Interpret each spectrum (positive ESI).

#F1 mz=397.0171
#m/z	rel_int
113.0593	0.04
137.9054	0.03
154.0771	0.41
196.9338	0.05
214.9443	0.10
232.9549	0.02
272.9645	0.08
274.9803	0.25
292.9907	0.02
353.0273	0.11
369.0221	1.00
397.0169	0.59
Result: Losses from the precursor: CO to 369.0221, CO2 to 353.0273. Tentative formulas, best first: C19H14BrN2O3+, score 0.10. Observed at 4.3 min.

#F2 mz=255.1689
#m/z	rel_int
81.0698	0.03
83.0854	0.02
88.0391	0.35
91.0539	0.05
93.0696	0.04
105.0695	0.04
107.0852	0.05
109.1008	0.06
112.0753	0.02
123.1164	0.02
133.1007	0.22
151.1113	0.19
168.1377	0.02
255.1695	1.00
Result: Tentative composition C13H23N2O3+. Possibly formed in the source. Observed at 4.4 min.
Annotated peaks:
  81.0698 C6H9+
  83.0854 C6H11+
  88.0391 C3H6NO2+
  91.0539 C7H7+
  93.0696 C7H9+
  105.0695 C8H9+
  107.0852 C8H11+
  109.1008 C8H13+
  112.0753 C6H10NO+
  123.1164 C9H15+
  133.1007 C10H13+
  151.1113 C10H15O+
  168.1377 C10H18NO+ loss of C3H5NO2
  255.1695 C13H23N2O3+ precursor

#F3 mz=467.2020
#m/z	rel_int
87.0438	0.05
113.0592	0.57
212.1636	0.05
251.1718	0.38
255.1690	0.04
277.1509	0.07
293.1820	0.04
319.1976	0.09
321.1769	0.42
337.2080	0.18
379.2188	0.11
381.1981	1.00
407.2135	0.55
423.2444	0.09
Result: Ion formula C25H32NaO7+; adduct and structure open. This ion alone may not settle the call. Observed at 4.3 min.

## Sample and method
Species: Homo sapiens
Instrument: Q Exactive
Sample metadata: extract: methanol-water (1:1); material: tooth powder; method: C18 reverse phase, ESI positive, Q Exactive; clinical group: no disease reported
Dataset: phase2 1000 teeth
